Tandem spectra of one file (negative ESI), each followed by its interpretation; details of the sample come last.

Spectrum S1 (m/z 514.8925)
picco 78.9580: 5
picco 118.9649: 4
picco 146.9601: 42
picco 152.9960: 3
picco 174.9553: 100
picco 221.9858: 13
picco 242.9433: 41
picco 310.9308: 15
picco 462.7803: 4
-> Likely inorganic or metal-containing ion. This scan alone may not settle the call. Observed at 458 s. Energy setting: 40.

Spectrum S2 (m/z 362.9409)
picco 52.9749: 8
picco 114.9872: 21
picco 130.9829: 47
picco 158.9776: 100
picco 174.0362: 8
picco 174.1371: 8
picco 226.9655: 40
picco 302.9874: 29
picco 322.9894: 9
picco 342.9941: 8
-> Likely inorganic or metal-containing ion. Observed at 458 s. Energy setting: 40.

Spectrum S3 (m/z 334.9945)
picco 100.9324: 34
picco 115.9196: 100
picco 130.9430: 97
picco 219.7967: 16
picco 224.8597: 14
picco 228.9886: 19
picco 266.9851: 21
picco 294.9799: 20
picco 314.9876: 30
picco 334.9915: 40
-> Likely inorganic or metal-containing ion. The spectrum may be mixed. Observed at 459 s. Energy setting: 40.

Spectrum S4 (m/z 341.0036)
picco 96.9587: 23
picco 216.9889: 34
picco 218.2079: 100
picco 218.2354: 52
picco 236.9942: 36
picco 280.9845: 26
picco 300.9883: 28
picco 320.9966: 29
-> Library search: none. No confident formula. Precursor loses HF to 320.9966, C2H4O2 to 280.9845. Observed at 459 s. Energy setting: 40.

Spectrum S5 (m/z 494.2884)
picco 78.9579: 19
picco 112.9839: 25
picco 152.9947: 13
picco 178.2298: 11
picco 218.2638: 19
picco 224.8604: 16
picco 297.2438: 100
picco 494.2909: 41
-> Likely formula C23H46NO8P ([M-H]-, ion C23H45NO8P-). Class: Glycerophospholipids. The spectrum may be mixed. Observed at 459 s. Energy setting: 40.
Annotated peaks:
  494.2909 = precursor
  297.2438 = C18H33O3- loss of C5H12NO5P
  152.9947 = C3H6O5P-
  78.9579 = O3P-

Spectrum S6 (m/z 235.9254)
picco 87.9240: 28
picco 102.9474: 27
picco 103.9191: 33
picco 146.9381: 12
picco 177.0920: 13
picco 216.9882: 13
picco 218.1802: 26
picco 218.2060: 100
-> Likely inorganic or metal-containing ion. This scan alone may not settle the call. Observed at 460 s. Energy setting: 40.

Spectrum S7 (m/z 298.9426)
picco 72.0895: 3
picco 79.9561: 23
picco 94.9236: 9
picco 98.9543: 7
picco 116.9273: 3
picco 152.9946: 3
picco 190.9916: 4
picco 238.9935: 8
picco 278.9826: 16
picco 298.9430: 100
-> Likely inorganic or metal-containing ion. This scan alone may not settle the call. Observed at 460 s. Energy setting: 40.

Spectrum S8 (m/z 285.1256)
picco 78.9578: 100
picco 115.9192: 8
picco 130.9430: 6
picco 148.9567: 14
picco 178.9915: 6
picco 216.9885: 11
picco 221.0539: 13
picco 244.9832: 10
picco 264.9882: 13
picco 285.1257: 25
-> Ion formula probably C14H22O4P-. The spectrum may be mixed. Observed at 460 s. Energy setting: 40.
Annotated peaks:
  285.1257 = precursor
  78.9578 = O3P-
Candidates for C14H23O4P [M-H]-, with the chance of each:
  (4-octylphenyl) dihydrogen phosphate, CCCCCCCCc1ccc(OP(=O)(O)O)cc1 (7%)
  (2,4-ditert-butylphenyl) dihydrogen phosphate, CC(C)(C)c1ccc(OP(=O)(O)O)c(C(C)(C)C)c1 (6%)
  (3,5-ditert-butylphenyl) dihydrogen phosphate, CC(C)(C)c1cc(OP(=O)(O)O)cc(C(C)(C)C)c1 (3%)
  none of these (84%)

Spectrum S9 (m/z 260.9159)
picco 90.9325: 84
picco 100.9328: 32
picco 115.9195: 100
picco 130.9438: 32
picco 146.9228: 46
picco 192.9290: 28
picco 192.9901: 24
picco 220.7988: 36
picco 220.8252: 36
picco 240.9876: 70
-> Likely inorganic or metal-containing ion. The spectrum may be mixed. Observed at 460 s. Energy setting: 40.

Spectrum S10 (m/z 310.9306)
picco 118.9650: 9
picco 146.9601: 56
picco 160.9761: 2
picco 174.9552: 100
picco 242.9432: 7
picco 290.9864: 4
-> Likely inorganic or metal-containing ion. Observed at 460 s. Energy setting: 40.

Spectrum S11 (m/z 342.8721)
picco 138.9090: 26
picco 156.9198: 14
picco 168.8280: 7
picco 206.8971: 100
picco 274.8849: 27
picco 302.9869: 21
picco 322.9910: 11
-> Likely inorganic or metal-containing ion. Observed at 460 s. Energy setting: 40.

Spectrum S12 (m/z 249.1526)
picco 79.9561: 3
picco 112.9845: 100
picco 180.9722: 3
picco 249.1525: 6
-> The ion is C12H25O3S-. Much of the strong signal is not assigned to this ion. The spectrum may be mixed. Observed at 460 s. Energy setting: 40.

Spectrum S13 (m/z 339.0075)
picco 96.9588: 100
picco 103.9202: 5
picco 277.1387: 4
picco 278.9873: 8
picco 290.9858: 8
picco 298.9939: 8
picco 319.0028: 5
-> Likely inorganic or metal-containing ion. The spectrum may be mixed. Observed at 460 s. Energy setting: 40.

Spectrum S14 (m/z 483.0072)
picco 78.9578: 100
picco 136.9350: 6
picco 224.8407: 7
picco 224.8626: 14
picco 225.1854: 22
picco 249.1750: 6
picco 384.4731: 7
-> Likely inorganic or metal-containing ion. The spectrum may be mixed. Observed at 460 s. Energy setting: 40.

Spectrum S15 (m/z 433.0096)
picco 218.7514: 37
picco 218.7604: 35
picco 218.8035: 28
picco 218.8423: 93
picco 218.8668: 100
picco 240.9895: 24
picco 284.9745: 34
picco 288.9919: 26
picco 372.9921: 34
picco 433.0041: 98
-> Likely inorganic or metal-containing ion. Observed at 461 s. Energy setting: 40.

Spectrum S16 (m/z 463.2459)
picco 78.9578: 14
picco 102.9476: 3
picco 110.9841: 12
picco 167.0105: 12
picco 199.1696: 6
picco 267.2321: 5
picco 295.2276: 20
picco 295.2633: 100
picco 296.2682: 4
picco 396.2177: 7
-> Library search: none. Candidate ion formulas, none certain: C22H40O8P- 0.70. If right, neutral C22H41O8P, [M-H]-. If C22H40O8P-: main product ions: 295.2633 C19H35O2-, 295.2276 C18H31O3-, 267.2321 C17H31O2-, 199.1696 C12H23O2-, 167.0105 C4H8O5P-, 110.9841 CH4O4P-, 78.9578 O3P-. The spectrum may be mixed. Observed at 461 s. Energy setting: 40.

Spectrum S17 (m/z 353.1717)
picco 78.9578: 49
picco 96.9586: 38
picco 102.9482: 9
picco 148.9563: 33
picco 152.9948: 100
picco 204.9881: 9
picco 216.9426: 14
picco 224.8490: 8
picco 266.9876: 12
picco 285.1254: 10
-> Tentatively the lipid LPA 12:0 (C15H31O7P, [M-H]-). The spectrum may be mixed. Observed at 461 s. Energy setting: 40.
Annotated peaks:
  285.1254 = C14H22O4P- loss of CH8O3
  152.9948 = C3H6O5P-
  78.9578 = O3P-

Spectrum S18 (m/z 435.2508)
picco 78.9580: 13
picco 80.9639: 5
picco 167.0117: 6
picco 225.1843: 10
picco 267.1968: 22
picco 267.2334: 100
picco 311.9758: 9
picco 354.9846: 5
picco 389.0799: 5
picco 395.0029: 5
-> Probably LPA 18:1, C21H41O7P, as [M-H]-. The spectrum may be mixed. Observed at 461 s. Energy setting: 40.
Annotated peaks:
  267.2334 = C17H31O2- loss of C4H9O5P
  267.1968 = C16H27O3- loss of C5H13O4P
  225.1843 = C14H25O2-
  78.9580 = O3P-

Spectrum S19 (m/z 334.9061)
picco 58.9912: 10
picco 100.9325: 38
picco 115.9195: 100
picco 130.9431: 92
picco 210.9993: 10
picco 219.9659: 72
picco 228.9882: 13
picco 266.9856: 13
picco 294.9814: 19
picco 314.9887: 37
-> Likely inorganic or metal-containing ion. Observed at 462 s. Energy setting: 40.

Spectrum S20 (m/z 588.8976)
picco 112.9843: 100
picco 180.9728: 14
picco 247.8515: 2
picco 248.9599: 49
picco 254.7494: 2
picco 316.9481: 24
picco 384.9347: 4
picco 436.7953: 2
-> Likely inorganic or metal-containing ion. Observed at 462 s. Energy setting: 40.

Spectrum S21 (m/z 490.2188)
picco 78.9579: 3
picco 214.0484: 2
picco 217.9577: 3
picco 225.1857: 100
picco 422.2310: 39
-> Tentatively the lipid LPE 14:1 (C19H38NO7P, [M-H+HCOONa]-). Another ion of the same compound would help confirm this. Observed at 462 s. Energy setting: 40.
Annotated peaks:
  225.1857 = C14H25O2-

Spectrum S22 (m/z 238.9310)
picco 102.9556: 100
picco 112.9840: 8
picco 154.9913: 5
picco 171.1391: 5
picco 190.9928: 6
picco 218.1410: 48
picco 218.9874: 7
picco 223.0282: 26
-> Reads as salt cluster ion (C3H3O6ClNa3-). Observed at 462 s. Energy setting: 40.

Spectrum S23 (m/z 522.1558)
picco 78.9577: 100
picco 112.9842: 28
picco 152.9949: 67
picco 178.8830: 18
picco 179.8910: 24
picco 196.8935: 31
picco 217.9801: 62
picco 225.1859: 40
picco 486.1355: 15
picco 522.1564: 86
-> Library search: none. No confident formula. Precursor loses 2 H2O to 486.1355. Observed at 462 s. Energy setting: 40.

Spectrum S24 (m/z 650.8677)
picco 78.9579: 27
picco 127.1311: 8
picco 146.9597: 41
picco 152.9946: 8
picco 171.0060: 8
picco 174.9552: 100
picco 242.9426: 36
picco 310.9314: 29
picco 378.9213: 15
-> Likely inorganic or metal-containing ion. Observed at 462 s. Energy setting: 40.

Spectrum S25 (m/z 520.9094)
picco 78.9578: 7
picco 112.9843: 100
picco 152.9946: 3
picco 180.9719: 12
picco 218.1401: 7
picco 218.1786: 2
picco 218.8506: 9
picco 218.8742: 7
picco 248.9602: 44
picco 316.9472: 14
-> Likely inorganic or metal-containing ion. Observed at 462 s. Energy setting: 40.

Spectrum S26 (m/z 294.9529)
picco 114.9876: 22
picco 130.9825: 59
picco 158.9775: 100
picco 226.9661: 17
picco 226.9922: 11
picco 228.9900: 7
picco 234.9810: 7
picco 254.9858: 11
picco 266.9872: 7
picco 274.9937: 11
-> Likely inorganic or metal-containing ion. The spectrum may be mixed. Observed at 463 s. Energy setting: 40.

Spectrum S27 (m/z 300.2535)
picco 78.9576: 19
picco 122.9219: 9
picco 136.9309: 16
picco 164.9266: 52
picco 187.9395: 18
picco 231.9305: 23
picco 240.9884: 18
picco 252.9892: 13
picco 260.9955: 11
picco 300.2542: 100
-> Ion formula probably C17H34NO3-. This scan alone may not settle the call. Much of the strong signal is not assigned to this ion. The spectrum may be mixed. Observed at 463 s. Energy setting: 40.

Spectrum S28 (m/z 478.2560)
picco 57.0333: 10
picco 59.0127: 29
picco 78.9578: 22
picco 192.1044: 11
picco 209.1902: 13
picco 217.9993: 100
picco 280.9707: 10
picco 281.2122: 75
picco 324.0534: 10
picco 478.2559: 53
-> Likely formula C22H42NO8P ([M-H]-, ion C22H41NO8P-). This scan alone may not settle the call. Observed at 463 s. Energy setting: 40.
Annotated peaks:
  478.2559 = precursor
  281.2122 = C17H29O3- loss of C5H12NO5P
  209.1902 = C14H25O-
  78.9578 = O3P-
  59.0127 = C2H3O2-
  57.0333 = C3H5O-
Candidates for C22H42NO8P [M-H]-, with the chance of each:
  CCCCCC=CCCCCCCCC(=O)NCCOP(=O)(O)OCC(O)COC(C)=O (35%)
  none of these (65%)

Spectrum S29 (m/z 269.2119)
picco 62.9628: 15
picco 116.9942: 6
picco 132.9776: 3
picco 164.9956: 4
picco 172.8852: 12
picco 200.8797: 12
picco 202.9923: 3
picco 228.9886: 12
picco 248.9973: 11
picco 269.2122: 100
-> The ion is C16H29O3-. This scan alone may not settle the call. Observed at 463 s. Energy setting: 40.

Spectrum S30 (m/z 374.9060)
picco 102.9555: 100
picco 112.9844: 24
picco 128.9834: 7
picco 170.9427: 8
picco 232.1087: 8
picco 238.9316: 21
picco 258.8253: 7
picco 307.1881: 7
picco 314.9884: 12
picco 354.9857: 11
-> Likely inorganic or metal-containing ion. This scan alone may not settle the call. Observed at 463 s. Energy setting: 40.

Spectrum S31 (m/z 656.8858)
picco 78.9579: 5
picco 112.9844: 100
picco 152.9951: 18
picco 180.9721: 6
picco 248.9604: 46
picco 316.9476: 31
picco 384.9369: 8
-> Likely inorganic or metal-containing ion. Observed at 463 s. Energy setting: 40.

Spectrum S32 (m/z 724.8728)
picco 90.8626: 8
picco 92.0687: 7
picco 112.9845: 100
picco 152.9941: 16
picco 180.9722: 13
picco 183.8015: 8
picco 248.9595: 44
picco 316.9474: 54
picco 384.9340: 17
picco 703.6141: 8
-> Reads as salt cluster ion (C11H7O18F6Na8-). Observed at 463 s. Energy setting: 40.

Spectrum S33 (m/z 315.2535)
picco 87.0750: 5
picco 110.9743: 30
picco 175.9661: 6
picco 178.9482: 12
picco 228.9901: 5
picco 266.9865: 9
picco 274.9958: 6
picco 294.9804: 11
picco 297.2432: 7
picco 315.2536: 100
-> Ion formula probably C18H35O4-. The spectrum may be mixed. Observed at 463 s. Energy setting: 40.

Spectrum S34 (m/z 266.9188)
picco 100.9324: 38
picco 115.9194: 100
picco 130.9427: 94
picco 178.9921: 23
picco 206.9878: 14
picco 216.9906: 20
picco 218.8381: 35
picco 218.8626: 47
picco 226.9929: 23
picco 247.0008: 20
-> Likely metal adduct ion. The spectrum may be mixed. Observed at 464 s. Energy setting: 40.

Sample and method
Organism: Edwardsiella tarda
Acquired on: Agilent 6470A
Time: 5 h
Material: Bacterial cells
Medium: M9 minimal medium
Strain: ATCC 15947
Treatment: exogenous L-arginine
Run details: chromatography: Normal phase; Agilent ZORBAX Eclipse Plus C18 (100 x 2.1 mm, 3.5 µm)
Data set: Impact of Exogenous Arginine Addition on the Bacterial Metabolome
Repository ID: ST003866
